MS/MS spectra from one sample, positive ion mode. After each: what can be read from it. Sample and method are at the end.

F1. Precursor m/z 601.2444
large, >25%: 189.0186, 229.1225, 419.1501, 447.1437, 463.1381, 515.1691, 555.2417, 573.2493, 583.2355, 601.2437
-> Formula candidates: C35H37O9+ 0.83. The first would be C35H36O9 as [M+H]+. Under C35H37O9+: peaks explained: 583.2355 C35H35O8+, 573.2493 C34H37O8+, 555.2417 C34H35O7+, 515.1691 C30H27O8+, 463.1381 C26H23O8+, 447.1437 C26H23O7+, 419.1501 C25H23O6+, 229.1225 C15H17O2+. Precursor loses H2O to 583.2355, CO to 573.2493, CH2O2 to 555.2417. RT = 3.6 min

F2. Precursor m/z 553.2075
large, >25%: 407.0755 [C22H15O8+], 449.1212, 467.1344 [C25H23O9+ (loss of C5H10O)], 535.1972 [C30H31O9+ (loss of H2O)], 553.2087 [precursor]
medium, 5-25%: 69.0708 [C5H9+], 333.0767 [C20H13O5+], 403.1169 [C24H19O6+], 405.1342 [C24H21O6+], 421.1292 [C24H21O7+]
-> Ion C30H33O10+, likely [M+H]+ of C30H32O10; structure open. RT = 3.6 min

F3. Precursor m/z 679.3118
large, >25%: 109.1019 [C8H13+], 213.0910 [C14H13O2+], 227.1061 [C15H15O2+], 229.1224 [C15H17O2+], 255.1025 [C16H15O3+], 523.1967 [C29H31O9+], 541.2083 [C29H33O10+], 643.2897 [C38H43O9+ (loss of 2 H2O)], 661.3010 [C38H45O10+ (loss of H2O)], 679.3116 [precursor]
-> Ion C38H47O11+, likely [M+H]+ of C38H46O11; structure open. RT = 3.6 min.
Chance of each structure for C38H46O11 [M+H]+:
- CC(=CCC12OC(C)(C)C3CC(C=C4C(=O)c5c(O)c6c(c(CC(O)C(C)(C)O)c5OC431)OC(C)(CC=CC(C)(C)O)C=C6)C2=O)OC=O, p=0.19
- something else, p=0.81

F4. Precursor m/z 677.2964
large, >25%: 107.0861 [C8H11+], 213.0548 [C13H9O3+], 213.0908 [C14H13O2+], 229.1227 [C15H17O2+], 255.1019 [C16H15O3+], 523.1956 [C29H31O9+], 561.2103 [C32H33O9+], 641.2761 [C38H41O9+ (loss of 2 H2O)], 659.2874 [C38H43O10+ (loss of H2O)], 677.2958 [precursor]
-> Ion C38H45O11+, likely [M+H]+ of C38H44O11; structure open. RT = 3.6 min

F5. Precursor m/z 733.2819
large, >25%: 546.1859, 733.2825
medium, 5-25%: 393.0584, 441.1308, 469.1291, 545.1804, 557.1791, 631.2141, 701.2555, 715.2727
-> Formula candidates: C35H45N2O15+ 0.47. Precursor loses H2O to 715.2727, CH4O to 701.2555. RT = 3.6 min

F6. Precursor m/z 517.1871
large, >25%: 213.0909 [C14H13O2+], 243.0655 [C14H11O4+], 489.1911 [C29H29O7+ (loss of CO)], 517.1863 [precursor]
medium, 5-25%: 217.0863 [C13H13O3+], 229.1220 [C15H17O2+], 255.1016 [C16H15O3+], 350.0784 [C20H14O6+•], 453.1694 [C29H25O5+ (loss of CH2O2 + H2O)], 471.1812 [C29H27O6+ (loss of CH2O2)]
-> Ion C30H29O8+, likely [M+H]+ of C30H28O8; structure open. RT = 3.6 min.
Chance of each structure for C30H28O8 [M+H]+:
- C=C(C)C1Cc2c(oc3c(CC=C(C)C)c4c(c(O)c3c2=O)C=CC(C)(C)O4)C23OC12C(=O)C(O)=CC3=O, p=0.11
- something else, p=0.89

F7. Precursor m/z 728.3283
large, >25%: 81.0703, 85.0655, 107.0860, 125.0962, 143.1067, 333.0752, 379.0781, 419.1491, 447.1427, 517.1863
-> By mass alone: 107.0860 C8H11+, 85.0655 C5H9O+, 81.0703 C6H9+. RT = 3.6 min

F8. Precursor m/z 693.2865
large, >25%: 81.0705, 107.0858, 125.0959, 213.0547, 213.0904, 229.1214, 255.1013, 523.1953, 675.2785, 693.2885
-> Formula candidates: C36H44F3O10+ 0.63; C36H46NaO12+ 0.33. The first would be C36H43F3O10 as [M+H]+. Under C36H44F3O10+: assigned ions: 675.2785 C36H42F3O9+, 255.1013 C16H15O3+, 229.1214 C13H16F3+, 213.0904 C14H13O2+, 213.0547 C13H9O3+, 125.0959 C8H13O+, 107.0858 C8H11+, 81.0705 C6H9+. Precursor loses H2O to 675.2785. RT = 3.6 min

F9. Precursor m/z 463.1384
large, >25%: 189.0184, 207.0288 [C10H7O5+], 213.0909 [C14H13O2+], 229.1223 [C15H17O2+], 377.0659 [C21H13O7+ (loss of C5H10O)], 399.1227 [C25H19O5+ (loss of CH2O2 + H2O)], 417.1334 [C25H21O6+ (loss of CH2O2)], 435.1439 [C25H23O7+ (loss of CO)], 463.1389 [precursor]
medium, 5-25%: 237.0910 [C16H13O2+]
-> Ion formula probably C26H23O8+. RT = 3.6 min

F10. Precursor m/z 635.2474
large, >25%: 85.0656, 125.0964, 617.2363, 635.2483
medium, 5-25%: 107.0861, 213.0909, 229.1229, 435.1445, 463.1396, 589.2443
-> Formula candidates: C35H39O11+ 0.48; C28H44O14P+ 0.36; C33H40NaO11+ 0.13. Precursor loses H2O to 617.2363, CH2O2 to 589.2443. By mass alone: 107.0861 C8H11+, 85.0656 C5H9O+. RT = 3.6 min

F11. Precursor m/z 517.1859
large, >25%: 213.0912 [C14H13O2+], 243.0653 [C14H11O4+], 489.1892 [C29H29O7+ (loss of CO)], 517.1861 [precursor]
medium, 5-25%: 217.0857 [C13H13O3+], 229.1227 [C15H17O2+], 237.0901, 255.1012 [C16H15O3+], 350.0788 [C20H14O6+•], 471.1807 [C29H27O6+ (loss of CH2O2)]
-> Ion C30H29O8+, likely [M+H]+ of C30H28O8; structure open. RT = 3.6 min.
Chance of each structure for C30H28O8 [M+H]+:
- C=C(C)C1Cc2c(oc3c(CC=C(C)C)c4c(c(O)c3c2=O)C=CC(C)(C)O4)C23OC12C(=O)C(O)=CC3=O, p=0.11
- something else, p=0.89

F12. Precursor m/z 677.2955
large, >25%: 109.1017 [C8H13+], 213.0553 [C13H9O3+], 213.0909 [C14H13O2+], 229.1222 [C15H17O2+], 255.1016 [C16H15O3+], 505.1846 [C29H29O8+], 523.1964 [C29H31O9+], 641.2769 [C38H41O9+ (loss of 2 H2O)], 659.2837 [C38H43O10+ (loss of H2O)], 677.2975 [precursor]
-> Ion C38H45O11+, likely [M+H]+ of C38H44O11; structure open. RT = 3.6 min

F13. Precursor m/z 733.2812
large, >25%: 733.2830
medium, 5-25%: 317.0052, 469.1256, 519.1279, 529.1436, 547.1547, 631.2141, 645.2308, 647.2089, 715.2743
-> Formula candidates: C35H45N2O15+ 0.47. Precursor loses H2O to 715.2743. RT = 3.6 min

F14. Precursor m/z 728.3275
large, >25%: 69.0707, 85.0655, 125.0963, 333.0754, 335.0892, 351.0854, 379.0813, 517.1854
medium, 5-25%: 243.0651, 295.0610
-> By mass alone: 85.0655 C5H9O+, 69.0707 C5H9+. RT = 3.6 min

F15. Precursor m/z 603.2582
large, >25%: 109.1014 [C8H13+], 163.0388 [C9H7O3+], 189.0179, 229.1218, 255.1015 [C16H15O3+], 435.1444, 463.1379, 481.1497, 585.2467 [C33H38NaO8+ (loss of H2O)], 603.2581 [precursor]
-> Ion formula probably C33H40NaO9+. Another ion of the same compound would help confirm this. RT = 3.6 min

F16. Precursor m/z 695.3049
large, >25%: 107.0859 [C8H11+], 125.0964 [C8H13O+], 213.0544 [C13H9O3+], 213.0902, 229.1220 [C15H17O2+], 255.1014 [C16H15O3+], 505.1837, 523.1963 [C29H31O9+], 677.2930, 695.3096 [precursor]
-> Ion formula probably C38H47O12+. Another ion of the same compound would help confirm this. RT = 3.6 min

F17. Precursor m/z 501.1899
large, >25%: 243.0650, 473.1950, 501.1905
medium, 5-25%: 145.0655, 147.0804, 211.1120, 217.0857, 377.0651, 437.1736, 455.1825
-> Reads as calcium adduct ion (CaC18H38N2O9Cl+). RT = 3.6 min

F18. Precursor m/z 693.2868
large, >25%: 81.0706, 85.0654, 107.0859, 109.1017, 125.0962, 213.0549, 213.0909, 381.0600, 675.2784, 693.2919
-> Formula candidates: C36H44F3O10+ 0.59; C33H45N2O14+ 0.18; C38H45O12+ 0.17. The first would be C36H43F3O10 as [M+H]+. Under C36H44F3O10+: peaks explained: 675.2784 C36H42F3O9+, 213.0909 C14H13O2+, 213.0549 C13H9O3+, 125.0962 C8H13O+, 109.1017 C8H13+, 107.0859 C8H11+, 85.0654 C5H9O+, 81.0706 C6H9+. Precursor loses H2O to 675.2784. RT = 3.6 min

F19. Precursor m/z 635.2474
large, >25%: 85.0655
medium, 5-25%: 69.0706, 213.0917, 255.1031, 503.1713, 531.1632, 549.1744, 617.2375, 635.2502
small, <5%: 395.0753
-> Formula candidates: C35H39O11+ 0.76; C33H40NaO11+ 0.15. The first would be C35H38O11 as [M+H]+. Under C35H39O11+: peaks explained: 617.2375 C35H37O10+, 549.1744 C30H29O10+, 531.1632 C30H27O9+, 503.1713 C29H27O8+, 395.0753 C21H15O8+, 255.1031 C16H15O3+, 213.0917 C14H13O2+, 85.0655 C5H9O+, 69.0706 C5H9+. RT = 3.7 min

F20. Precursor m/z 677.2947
large, >25%: 213.0554 [C13H9O3+], 213.0910 [C14H13O2+], 229.1225 [C15H17O2+], 243.0651 [C14H11O4+], 255.1018 [C16H15O3+], 677.2966 [precursor]
medium, 5-25%: 107.0858 [C8H11+], 227.1076 [C15H15O2+], 231.0659 [C13H11O4+], 561.2088
-> Ion C38H45O11+, likely [M+H]+ of C38H44O11; structure open. RT = 3.7 min

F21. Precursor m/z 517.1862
large, >25%: 243.0656 [C14H11O4+], 489.1898 [C29H29O7+ (loss of CO)], 517.1864 [precursor]
medium, 5-25%: 213.0907 [C14H13O2+], 217.0864 [C13H13O3+], 229.1232 [C15H17O2+], 255.1020 [C16H15O3+], 418.1442 [C25H22O6+•], 431.1116 [C25H19O7+ (loss of C5H10O)], 471.1813 [C29H27O6+ (loss of CH2O2)]
-> Ion C30H29O8+, likely [M+H]+ of C30H28O8; structure open. RT = 3.7 min.
Chance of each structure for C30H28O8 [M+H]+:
- C=C(C)C1Cc2c(oc3c(CC=C(C)C)c4c(c(O)c3c2=O)C=CC(C)(C)O4)C23OC12C(=O)C(O)=CC3=O, p=0.11
- something else, p=0.89

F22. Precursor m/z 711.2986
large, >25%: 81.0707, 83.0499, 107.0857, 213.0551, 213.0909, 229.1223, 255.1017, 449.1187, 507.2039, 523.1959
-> By mass alone: 107.0857 C8H11+, 83.0499 C5H7O+, 81.0707 C6H9+. RT = 3.7 min

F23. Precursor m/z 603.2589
large, >25%: 213.0550 [C13H9O3+], 213.0907 [C14H13O2+], 229.1227 [C15H17O2+], 435.1435 [C25H23O7+], 463.1391 [C26H23O8+], 557.2562 [C34H37O7+ (loss of CH2O2)], 575.2635 [C34H39O8+ (loss of CO)], 585.2479 [C35H37O8+ (loss of H2O)], 603.2599 [precursor]
medium, 5-25%: 329.1392 [C19H21O5+]
-> Ion formula probably C35H39O9+. RT = 3.7 min

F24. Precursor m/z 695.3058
large, >25%: 107.0860 [C8H11+], 109.0288 [C6H5O2+], 213.0552 [C13H9O3+], 213.0906 [C14H13O2+], 229.1220 [C15H17O2+], 231.0647 [C13H11O4+], 255.1011 [C16H15O3+], 523.1965 [C29H31O9+], 677.2955 [C38H45O11+ (loss of H2O)], 695.3050 [precursor]
-> Ion formula probably C38H47O12+. Another ion of the same compound would help confirm this. RT = 3.7 min

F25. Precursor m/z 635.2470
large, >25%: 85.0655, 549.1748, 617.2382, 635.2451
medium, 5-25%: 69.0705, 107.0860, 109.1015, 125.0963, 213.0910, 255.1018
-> Formula candidates: C35H39O11+ 0.55; C33H40NaO11+ 0.35. The first would be C35H38O11 as [M+H]+. Under C35H39O11+: assigned ions: 617.2382 C35H37O10+, 549.1748 C30H29O10+, 255.1018 C16H15O3+, 213.0910 C14H13O2+, 125.0963 C8H13O+, 109.1015 C8H13+, 107.0860 C8H11+, 85.0655 C5H9O+, 69.0705 C5H9+. Precursor loses H2O to 617.2382. RT = 3.7 min

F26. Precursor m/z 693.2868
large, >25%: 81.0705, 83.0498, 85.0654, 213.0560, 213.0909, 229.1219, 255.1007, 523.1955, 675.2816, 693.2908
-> Formula candidates: C36H46NaO12+ 0.14; C33H45N2O14+ 0.09. By mass alone: 85.0654 C5H9O+, 83.0498 C5H7O+, 81.0705 C6H9+. RT = 3.7 min

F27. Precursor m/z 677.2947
large, >25%: 213.0549 [C13H9O3+], 213.0904 [C14H13O2+], 227.1065 [C15H15O2+], 229.1224 [C15H17O2+], 237.0909 [C16H13O2+], 255.1012 [C16H15O3+], 477.1898 [C28H29O7+], 495.2023 [C28H31O8+], 523.1960 [C29H31O9+], 677.2947 [precursor]
-> Ion C38H45O11+, likely [M+H]+ of C38H44O11; structure open. RT = 3.7 min

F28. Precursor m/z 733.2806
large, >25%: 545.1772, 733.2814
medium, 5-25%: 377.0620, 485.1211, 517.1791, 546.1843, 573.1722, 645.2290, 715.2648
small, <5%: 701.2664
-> Formula candidates: C35H45N2O15+ 0.10. RT = 3.7 min

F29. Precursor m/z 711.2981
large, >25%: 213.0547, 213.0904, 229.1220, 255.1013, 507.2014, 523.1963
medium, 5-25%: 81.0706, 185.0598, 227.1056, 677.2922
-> Formula candidates: C36H48NaO13+ 0.11. By mass alone: 81.0706 C6H9+. RT = 3.7 min

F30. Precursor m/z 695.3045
large, >25%: 107.0858 [C8H11+], 213.0552 [C13H9O3+], 213.0906 [C14H13O2+], 229.1221 [C15H17O2+], 231.0657 [C13H11O4+], 255.1009 [C16H15O3+], 523.1965 [C29H31O9+], 661.3048, 677.2930, 695.3031 [precursor]
-> Ion formula probably C38H47O12+. Another ion of the same compound would help confirm this. RT = 3.7 min

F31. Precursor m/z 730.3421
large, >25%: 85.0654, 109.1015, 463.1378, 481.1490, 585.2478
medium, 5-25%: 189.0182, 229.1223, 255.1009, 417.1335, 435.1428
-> By mass alone: 109.1015 C8H13+, 85.0654 C5H9O+. RT = 3.7 min

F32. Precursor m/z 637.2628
large, >25%: 85.0654 [C5H9O+], 109.1015 [C8H13+], 127.1118 [C8H15O+], 619.2513
medium, 5-25%: 69.0705 [C5H9+], 213.0908 [C14H13O2+], 255.1005, 533.1799 [C30H29O9+], 601.2417 [C35H37O9+ (loss of 2 H2O)], 637.2596 [precursor]
-> Ion formula probably C35H41O11+. RT = 3.7 min

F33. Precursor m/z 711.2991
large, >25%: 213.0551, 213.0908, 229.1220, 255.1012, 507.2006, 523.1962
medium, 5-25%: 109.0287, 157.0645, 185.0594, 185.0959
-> Formula candidates: C38H47O13+ 0.12; C36H48NaO13+ 0.10. RT = 3.8 min

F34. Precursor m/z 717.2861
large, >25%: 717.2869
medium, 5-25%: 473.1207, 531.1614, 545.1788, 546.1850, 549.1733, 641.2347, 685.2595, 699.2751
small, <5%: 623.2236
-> Formula candidates: C35H45N2O14+ 0.36. Precursor loses H2O to 699.2751, CH4O to 685.2595. RT = 3.8 min

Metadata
Source: Garcinia hanburyi
Mass spectrometer: Q Exactive
Study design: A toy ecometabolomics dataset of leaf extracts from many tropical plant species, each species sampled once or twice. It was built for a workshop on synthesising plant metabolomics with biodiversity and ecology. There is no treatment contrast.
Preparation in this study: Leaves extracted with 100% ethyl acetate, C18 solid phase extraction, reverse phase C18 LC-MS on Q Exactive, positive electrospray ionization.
Material: leaves
Extract: ethyl acetate (100%)
Method: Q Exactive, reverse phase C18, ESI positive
Study: sdiv ecometabolomics toydataset
